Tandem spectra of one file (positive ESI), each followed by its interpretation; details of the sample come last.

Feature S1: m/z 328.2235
55.0548	1
70.0655	30	C4H8N+
72.0811	35	C4H10N+
86.0966	48	C5H12N+
116.0707	100	C5H10NO2+
129.1021	1
169.1338	3
183.1495	5	C10H19N2O+
185.1650	53	C10H21N2O+
197.1285	3
211.1447	2
213.1600	20	C11H21N2O2+
215.1397	2
229.1550	19	C11H21N2O3+ (C5H9NO lost)
328.2240	4	C16H30N3O4+ (precursor)
Annotation?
[M+H]+ of C16H29N3O4; a weak lead is Leu-Val-Pro, CC(C)CC(N)C(=O)NC(C(=O)N1CCCC1C(=O)O)C(C)C or something close to it. Likely class: Carboxylic acids and derivatives. Estimated probability 0.52. Retention time: 3.5 min.
Structure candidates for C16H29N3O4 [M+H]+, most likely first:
- Ile-Val-Pro, CCC(C)C(N)C(=O)NC(C(=O)N1CCCC1C(=O)O)C(C)C: 0.10
- Val-Ile-Pro, CCC(C)C(NC(=O)C(N)C(C)C)C(=O)N1CCCC1C(=O)O: 0.08
- Leu-Val-Pro, CC(C)CC(N)C(=O)NC(C(=O)N1CCCC1C(=O)O)C(C)C: 0.06
- Val-Leu-Pro, CC(C)CC(NC(=O)C(N)C(C)C)C(=O)N1CCCC1C(=O)O: 0.04
- something else: 0.72

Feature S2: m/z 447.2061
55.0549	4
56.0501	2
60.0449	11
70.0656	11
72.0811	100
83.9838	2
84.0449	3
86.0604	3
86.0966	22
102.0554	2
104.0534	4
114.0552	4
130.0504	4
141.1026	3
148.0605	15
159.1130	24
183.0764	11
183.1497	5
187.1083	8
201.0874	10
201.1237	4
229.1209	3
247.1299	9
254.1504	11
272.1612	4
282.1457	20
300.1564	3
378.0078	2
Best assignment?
Small ions: 159.1130 C7H15N2O2+, 148.0605 C5H10NO4+, 86.0966 C5H12N+, 72.0811 C4H10N+, 70.0656 C4H8N+, 60.0449 C2H6NO+. Tentative formulas, best first: C22H31N4O4S+, score 0.49. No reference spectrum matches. Retention time: 3.5 min.

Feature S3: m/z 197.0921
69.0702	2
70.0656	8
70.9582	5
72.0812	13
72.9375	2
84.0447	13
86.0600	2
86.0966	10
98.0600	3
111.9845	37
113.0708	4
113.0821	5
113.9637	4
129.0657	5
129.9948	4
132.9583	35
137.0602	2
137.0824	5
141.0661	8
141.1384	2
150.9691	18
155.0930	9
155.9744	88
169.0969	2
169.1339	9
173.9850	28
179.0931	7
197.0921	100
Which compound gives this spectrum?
Tentative composition C9H13N2O3+. May be an in-source fragment. Much of the strong signal is not assigned to this ion. Retention time: 3.4 min.

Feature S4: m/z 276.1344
70.0654	7	C4H8N+
72.0814	2
84.0446	9	C4H6NO+
84.0808	4
86.0965	7	C5H12N+
99.0555	9	C4H7N2O+
102.0917	1
120.0809	47	C8H10N+
129.1022	5	C6H13N2O+
130.0650	4	C9H8N+
132.0811	3
144.0816	2
144.1020	12	C7H14NO2+
146.0600	11	C9H8NO+
159.0918	3
167.8217	1
186.0915	3
187.0866	4	C11H11N2O+ (C3H7NO2 lost)
188.0708	100	C11H10NO2+ (C3H8N2O lost)
190.1077	1
205.0974	56	C11H13N2O2+ (C3H5NO lost)
230.1290	7	C13H16N3O+ (CH2O2 lost)
231.1132	28	C13H15N2O2+ (CH3NO lost)
258.0439	1
258.1240	4
259.1080	32	C14H15N2O3+ (NH3 lost)
276.1344	16	C14H18N3O3+ (precursor)
What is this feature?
[M+H]+ of C14H17N3O3; a weak lead is Alanyl-tryptophan, CC(N)C(=O)NC(Cc1c[nH]c2ccccc12)C(=O)O or something close to it. Likely class: Carboxylic acids and derivatives. Estimated probability 0.69. Retention time: 3.4 min.
Structure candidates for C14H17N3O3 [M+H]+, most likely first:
- Alanyl-tryptophan, CC(N)C(=O)NC(Cc1c[nH]c2ccccc12)C(=O)O: 0.69
- CC(N)C(=O)NC(Cc1cc2ccccc2[nH]1)C(=O)O: 0.04
- something else: 0.27

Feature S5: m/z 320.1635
56.0501	4
69.0702	5	C5H9+
70.0655	100	C4H8N+
72.0812	6	C4H10N+
75.0555	9	C2H7N2O+
86.0966	75	C5H12N+
88.0395	6	C3H6NO2+
104.0528	12
113.0716	4	C5H9N2O+
116.0707	29	C5H10NO2+
120.0807	19	C8H10N+
127.0867	12	C6H11N2O+
130.0652	9	C9H8N+
133.0322	8
143.0455	6	C5H7N2O3+
143.1181	71	C7H15N2O+
146.0602	5	C9H8NO+
150.0585	37
155.0819	20	C7H11N2O2+
171.1134	13	C8H15N2O2+
173.0928	19	C7H13N2O3+
177.1025	5	C10H13N2O+
188.0709	33	C11H10NO2+
205.0972	11	C11H13N2O2+
207.0800	8	C15H11O+
274.1189	5	C14H16N3O3+ (C2H6O lost)
285.0873	5
320.1618	13	C16H22N3O4+ (precursor)
Which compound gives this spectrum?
Tentative composition C16H22N3O4+. Estimated probability 0.72. Retention time: 3.5 min.
Structure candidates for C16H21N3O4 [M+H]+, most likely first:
- Pro-Gly-Phe, O=C(CNC(=O)C1CCCN1)NC(Cc1ccccc1)C(=O)O: 0.13
- Phe-Pro-Gly, NC(Cc1ccccc1)C(=O)N1CCCC1C(=O)NCC(=O)O: 0.08
- Gly-Pro-Phe, NCC(=O)N1CCCC1C(=O)NC(Cc1ccccc1)C(=O)O: 0.06
- something else: 0.73

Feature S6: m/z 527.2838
70.0655	34	C4H8N+
86.0603	14	C4H8NO+
86.0966	9	C5H12N+
127.0865	8	C6H11N2O+
143.0819	7	C6H11N2O2+
143.1186	8	C7H15N2O+
155.0818	6	C7H11N2O2+
171.0770	14	C7H11N2O3+
187.1079	100	C8H15N2O3+
244.1297	11	C10H18N3O4+
357.1770	49	C15H25N4O6+
385.7243	3
What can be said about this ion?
Ion C23H39N6O8+, likely [M+H]+ of C23H38N6O8; structure open. Estimated probability 0.87. Retention time: 3.4 min.

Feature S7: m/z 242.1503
69.0703	2
84.0446	29	C4H6NO+
86.0966	71	C5H12N+
113.0711	2
118.9429	1
129.0660	19	C5H9N2O2+
129.1024	4
141.0659	8	C6H9N2O2+
152.1073	2
169.1339	2
177.9559	6
197.1287	91	C10H17N2O2+ (CH3NO lost)
225.1237	100	C11H17N2O3+ (NH3 lost)
242.1498	4	C11H20N3O3+ (precursor)
Best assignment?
[M+H]+ of C11H19N3O3; a weak lead is CC(C)CC1NC(=O)C(CCC(N)=O)NC1=O or something close to it. Likely class: Carboxylic acids and derivatives. Estimated probability 0.64. Retention time: 3.5 min.
Structure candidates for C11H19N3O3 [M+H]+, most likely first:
- CC(C)CC1NC(=O)C(CCC(N)=O)NC1=O: 0.64
- 3-(5-butan-2-yl-3,6-dioxopiperazin-2-yl)propanamide, CCC(C)C1NC(=O)C(CCC(N)=O)NC1=O (in silico): 0.03
- something else: 0.33

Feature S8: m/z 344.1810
70.0655	31	C4H8N+
72.0811	4
84.0809	5	C5H10N+
86.0966	17	C5H12N+
88.0395	2
110.0713	4
116.0707	100	C5H10NO2+
118.0861	2
120.0810	2
129.1022	3
141.1024	5	C7H13N2O+
156.1019	3
183.1133	2
184.0977	1
201.1236	41	C9H17N2O3+
227.9840	1
229.1191	5	C10H17N2O4+
272.1360	1
Best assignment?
[M+H]+ of C15H25N3O6; a weak lead is Asp-Ile-Pro, CCC(C)C(NC(=O)C(N)CC(=O)O)C(=O)N1CCCC1C(=O)O or something close to it. Likely class: Carboxylic acids and derivatives. Estimated probability 0.58. Retention time: 3.5 min.
Structure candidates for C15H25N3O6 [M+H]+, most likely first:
- Asp-Ile-Pro, CCC(C)C(NC(=O)C(N)CC(=O)O)C(=O)N1CCCC1C(=O)O: 0.58
- Asp-Leu-Pro, CC(C)CC(NC(=O)C(N)CC(=O)O)C(=O)N1CCCC1C(=O)O: 0.05
- something else: 0.37

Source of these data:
Source: Bacteroides thetaiotaomicron
Instrument: Q Exactive
Treatment: Lettuce extract
Strain: VPI-5482
Method: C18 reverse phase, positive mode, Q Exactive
Time: 72 h
Extract: C18 SPE, methanol-water (1:1)
Medium: PSB
Title: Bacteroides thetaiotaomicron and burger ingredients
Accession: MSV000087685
